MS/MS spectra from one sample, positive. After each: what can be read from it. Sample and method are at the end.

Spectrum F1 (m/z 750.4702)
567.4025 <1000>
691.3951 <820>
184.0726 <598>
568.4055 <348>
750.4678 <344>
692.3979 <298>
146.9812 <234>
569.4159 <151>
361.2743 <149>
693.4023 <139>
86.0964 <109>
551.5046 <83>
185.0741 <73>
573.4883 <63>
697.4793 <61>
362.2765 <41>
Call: Neutral losses: C3H9N to 691.3951. By mass alone: 86.0964 C5H12N+. Elutes at 8.3 min.

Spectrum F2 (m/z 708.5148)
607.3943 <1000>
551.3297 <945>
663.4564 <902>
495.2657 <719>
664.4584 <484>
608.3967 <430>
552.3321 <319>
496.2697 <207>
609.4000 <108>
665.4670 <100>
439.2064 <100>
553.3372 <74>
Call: Neutral losses: C2H7N to 663.4564. Candidate ion formulas, none certain: C51H66NO+ 0.21. Elutes at 11.3 min.

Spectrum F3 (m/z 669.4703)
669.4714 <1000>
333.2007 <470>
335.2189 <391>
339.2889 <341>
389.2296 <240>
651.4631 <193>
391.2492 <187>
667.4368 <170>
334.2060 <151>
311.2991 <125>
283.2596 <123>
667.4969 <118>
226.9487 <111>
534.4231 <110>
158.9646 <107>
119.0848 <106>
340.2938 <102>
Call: By mass alone: 119.0848 C9H11+. Elutes at 9.9 min.

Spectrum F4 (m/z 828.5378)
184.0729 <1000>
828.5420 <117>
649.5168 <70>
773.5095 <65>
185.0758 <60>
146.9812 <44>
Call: Ion C44H79NO11P+, likely [M+H]+ of C44H78NO11P; structure open. A better scan would help confirm this. Confidence 0.77. Elutes at 8.1 min.
Structure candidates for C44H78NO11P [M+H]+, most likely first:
- CCCCCC=CCC1C(=CC2OC2CCCC(=O)OC(COC(=O)CCCCCCCCCCCCCCC)COP(=O)([O-])OCC[N+](C)(C)C)C(=O)CC1O (0.33)
- CCCCCCCCCCCCCCCC(=O)OCC(COP(=O)([O-])OCC[N+](C)(C)C)OC(=O)CCCC=CCC1OC1C=C1C(=O)CC(O)C1CCCCC (0.05)
- none of these (0.62)

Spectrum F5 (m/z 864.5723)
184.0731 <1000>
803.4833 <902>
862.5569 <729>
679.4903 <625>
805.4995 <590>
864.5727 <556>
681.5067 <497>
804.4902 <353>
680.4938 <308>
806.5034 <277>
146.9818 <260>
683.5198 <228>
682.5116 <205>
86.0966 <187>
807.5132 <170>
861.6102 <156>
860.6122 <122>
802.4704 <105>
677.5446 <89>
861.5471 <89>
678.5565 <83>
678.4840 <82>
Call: Tentative composition C46H84NNaO10P+. Confidence 0.65. Elutes at 8.9 min.
Fragment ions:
- 864.5727: precursor
- 807.5132: C43H77NaO10P+ (C3H7N lost)
- 805.4995: C43H75NaO10P+ (C3H9N lost)
- 146.9818: C2H5NaO4P+
- 86.0966: C5H12N+

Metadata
Source: Mus musculus
Instrument: impact
Preparation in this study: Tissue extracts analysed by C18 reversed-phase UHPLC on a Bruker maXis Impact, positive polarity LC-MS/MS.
Method: C18 RP-UHPLC positive maXis Impact
Material: uterus
Keywords: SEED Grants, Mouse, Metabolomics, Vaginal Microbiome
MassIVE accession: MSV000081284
